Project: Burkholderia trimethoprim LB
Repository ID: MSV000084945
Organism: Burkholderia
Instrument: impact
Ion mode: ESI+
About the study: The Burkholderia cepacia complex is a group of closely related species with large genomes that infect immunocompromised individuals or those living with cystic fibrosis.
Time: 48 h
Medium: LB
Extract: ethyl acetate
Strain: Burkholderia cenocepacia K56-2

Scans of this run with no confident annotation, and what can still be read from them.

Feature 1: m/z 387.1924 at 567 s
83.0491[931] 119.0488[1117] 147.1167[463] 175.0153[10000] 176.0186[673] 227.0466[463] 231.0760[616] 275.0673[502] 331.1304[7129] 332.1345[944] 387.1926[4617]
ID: Best ion formula, uncertain: C19H32O6P+. (p = 0.66).
Peak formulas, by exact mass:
m/z 83.0491 C5H7O+
m/z 119.0488 C8H7O+
m/z 147.1167 C11H15+
m/z 175.0153 C6H8O4P+
m/z 227.0466 C10H12O4P+
m/z 275.0673 C11H16O6P+
m/z 331.1304 C15H24O6P+ (C4H8 lost)
m/z 387.1926 C19H32O6P+ precursor
Candidates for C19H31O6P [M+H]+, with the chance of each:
CC(C)(C)c1ccc(OP2(=O)OCC(CO)(CO)CO2)c(C(C)(C)C)c1 (in silico): 18%
not listed: 82%

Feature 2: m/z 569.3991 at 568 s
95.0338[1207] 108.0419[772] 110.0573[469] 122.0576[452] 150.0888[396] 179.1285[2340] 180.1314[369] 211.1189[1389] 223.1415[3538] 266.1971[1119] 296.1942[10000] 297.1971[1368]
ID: Best ion formula, uncertain: C26H54N6NaO6+. (p = 0.76).
Peak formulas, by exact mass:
m/z 95.0338 C2H7O4+
m/z 108.0419 C4H7NNaO+
m/z 110.0573 C4H9NNaO+
m/z 122.0576 C5H9NNaO+
m/z 179.1285 C9H15N4+
m/z 211.1189 C9H15N4O2+
m/z 223.1415 C10H20N2NaO2+
m/z 266.1971 C13H24N5O+
m/z 296.1942 C13H27N3NaO3+

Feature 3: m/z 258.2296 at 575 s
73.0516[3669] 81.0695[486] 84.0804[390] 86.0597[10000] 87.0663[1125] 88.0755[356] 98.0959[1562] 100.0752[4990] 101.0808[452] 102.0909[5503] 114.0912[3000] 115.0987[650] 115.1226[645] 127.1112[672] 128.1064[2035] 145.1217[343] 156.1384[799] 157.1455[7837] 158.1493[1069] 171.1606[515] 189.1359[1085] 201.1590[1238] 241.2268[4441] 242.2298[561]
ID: Low-mass fragments fit 115.1226 C6H15N2+.

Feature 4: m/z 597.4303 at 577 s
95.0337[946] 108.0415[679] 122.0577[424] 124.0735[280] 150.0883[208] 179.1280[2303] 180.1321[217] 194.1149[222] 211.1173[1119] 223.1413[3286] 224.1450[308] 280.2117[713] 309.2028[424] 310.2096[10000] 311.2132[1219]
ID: Best ion formula, uncertain: C28H58N6NaO6+. This ion alone may not settle the call. (p = 0.81).
Peak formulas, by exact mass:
m/z 95.0337 C2H7O4+
m/z 108.0415 C4H7NNaO+
m/z 122.0577 C5H9NNaO+
m/z 223.1413 C10H20N2NaO2+
m/z 310.2096 C14H29N3NaO3+

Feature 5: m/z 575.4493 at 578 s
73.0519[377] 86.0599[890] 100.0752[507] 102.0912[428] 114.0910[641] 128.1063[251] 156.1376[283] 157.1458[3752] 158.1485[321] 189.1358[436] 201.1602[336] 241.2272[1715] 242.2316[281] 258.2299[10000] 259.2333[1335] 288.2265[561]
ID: Best ion formula, uncertain: C28H59N6O6+. This ion alone may not settle the call. (p = 0.61).
Peak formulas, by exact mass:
m/z 86.0599 C4H8NO+
m/z 100.0752 C5H10NO+
m/z 102.0912 C5H12NO+
m/z 114.0910 C6H12NO+
m/z 241.2272 C14H29N2O+
m/z 288.2265 C14H30N3O3+

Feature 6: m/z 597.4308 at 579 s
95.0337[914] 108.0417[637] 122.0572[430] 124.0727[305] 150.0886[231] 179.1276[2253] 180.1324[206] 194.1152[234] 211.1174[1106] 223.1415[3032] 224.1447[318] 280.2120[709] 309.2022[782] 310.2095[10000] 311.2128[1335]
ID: Best ion formula, uncertain: C28H58N6NaO6+. This ion alone may not settle the call. (p = 0.81).
Peak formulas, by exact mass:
m/z 95.0337 C2H7O4+
m/z 108.0417 C4H7NNaO+
m/z 122.0572 C5H9NNaO+
m/z 179.1276 C8H19O4+
m/z 223.1415 C10H20N2NaO2+
m/z 310.2095 C14H29N3NaO3+

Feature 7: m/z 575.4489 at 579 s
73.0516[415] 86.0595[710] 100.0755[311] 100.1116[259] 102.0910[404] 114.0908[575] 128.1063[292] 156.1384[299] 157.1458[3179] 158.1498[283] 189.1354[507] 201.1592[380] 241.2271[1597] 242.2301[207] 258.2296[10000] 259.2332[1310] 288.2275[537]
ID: Best ion formula, uncertain: C28H59N6O6+. This ion alone may not settle the call. (p = 0.69).
Peak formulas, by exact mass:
m/z 86.0595 C4H8NO+
m/z 102.0910 C5H12NO+
m/z 114.0908 C6H12NO+
m/z 241.2271 C14H29N2O+
m/z 288.2275 C14H30N3O3+

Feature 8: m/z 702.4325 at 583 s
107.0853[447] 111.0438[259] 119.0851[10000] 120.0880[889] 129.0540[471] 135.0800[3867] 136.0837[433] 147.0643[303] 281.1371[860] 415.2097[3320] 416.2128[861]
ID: Low-mass fragments fit 135.0800 C9H11O+, 119.0851 C9H11+.

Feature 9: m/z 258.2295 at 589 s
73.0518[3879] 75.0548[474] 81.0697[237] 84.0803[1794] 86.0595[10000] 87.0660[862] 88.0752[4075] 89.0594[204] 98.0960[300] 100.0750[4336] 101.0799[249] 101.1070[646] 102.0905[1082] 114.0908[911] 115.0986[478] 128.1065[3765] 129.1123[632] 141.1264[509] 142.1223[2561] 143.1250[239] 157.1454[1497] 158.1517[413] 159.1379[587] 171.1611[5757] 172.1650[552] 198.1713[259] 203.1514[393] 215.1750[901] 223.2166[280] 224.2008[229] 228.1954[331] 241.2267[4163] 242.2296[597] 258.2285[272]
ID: Low-mass fragments fit 101.1070 C5H13N2+.

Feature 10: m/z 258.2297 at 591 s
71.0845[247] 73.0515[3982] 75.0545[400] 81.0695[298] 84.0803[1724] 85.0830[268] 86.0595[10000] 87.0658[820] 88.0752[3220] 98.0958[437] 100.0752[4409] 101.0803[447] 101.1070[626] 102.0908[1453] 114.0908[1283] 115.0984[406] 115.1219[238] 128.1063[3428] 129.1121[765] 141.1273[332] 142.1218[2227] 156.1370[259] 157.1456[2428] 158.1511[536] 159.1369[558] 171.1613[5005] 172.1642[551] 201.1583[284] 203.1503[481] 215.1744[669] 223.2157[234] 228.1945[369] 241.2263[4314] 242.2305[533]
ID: Low-mass fragments fit 101.1070 C5H13N2+.

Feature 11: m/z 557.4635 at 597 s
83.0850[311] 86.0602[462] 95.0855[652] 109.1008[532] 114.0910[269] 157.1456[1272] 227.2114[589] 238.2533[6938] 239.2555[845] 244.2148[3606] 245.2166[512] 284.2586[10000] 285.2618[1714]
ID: Low-mass fragments fit 109.1008 C8H13+, 95.0855 C7H11+.

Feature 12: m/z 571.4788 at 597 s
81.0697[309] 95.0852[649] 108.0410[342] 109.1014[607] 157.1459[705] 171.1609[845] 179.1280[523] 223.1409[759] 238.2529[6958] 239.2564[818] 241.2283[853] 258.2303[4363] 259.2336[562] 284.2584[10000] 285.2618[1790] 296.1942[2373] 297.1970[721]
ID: Low-mass fragments fit 109.1014 C8H13+, 95.0852 C7H11+.

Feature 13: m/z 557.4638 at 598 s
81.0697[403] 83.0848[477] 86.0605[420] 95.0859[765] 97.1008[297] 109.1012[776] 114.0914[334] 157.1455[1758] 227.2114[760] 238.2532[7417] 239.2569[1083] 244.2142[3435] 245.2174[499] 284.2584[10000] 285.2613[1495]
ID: Tentative formulas, best first: C35H61N2O3+ (score 0.20, explains 83%). Low-mass fragments fit 109.1012 C8H13+, 95.0859 C7H11+.

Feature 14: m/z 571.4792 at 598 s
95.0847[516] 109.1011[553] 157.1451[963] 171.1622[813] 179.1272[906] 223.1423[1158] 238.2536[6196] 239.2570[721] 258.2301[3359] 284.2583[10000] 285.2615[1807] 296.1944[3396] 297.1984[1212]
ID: Low-mass fragments fit 109.1011 C8H13+, 95.0847 C7H11+.

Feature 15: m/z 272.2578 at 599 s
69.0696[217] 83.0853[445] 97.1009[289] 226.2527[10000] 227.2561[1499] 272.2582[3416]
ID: [M+H]+ of C16H33NO2; a weak lead is 2-aminohexadecanoic acid, CCCCCCCCCCCCCCC(N)C(=O)O or something close to it. (p = 0.53).
Peak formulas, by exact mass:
m/z 83.0853 C6H11+
m/z 226.2527 C15H32N+ (CH2O2 lost)
m/z 272.2582 C16H34NO2+ precursor
Candidates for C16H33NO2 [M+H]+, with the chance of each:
2-aminohexadecanoic acid, CCCCCCCCCCCCCCC(N)C(=O)O: 53%
not listed: 47%

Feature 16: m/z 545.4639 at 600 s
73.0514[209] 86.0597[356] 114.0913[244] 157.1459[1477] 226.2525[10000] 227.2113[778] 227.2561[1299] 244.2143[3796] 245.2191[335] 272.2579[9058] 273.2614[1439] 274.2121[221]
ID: Tentative formulas, best first: C34H61N2O3+ (score 0.11, explains 78%).
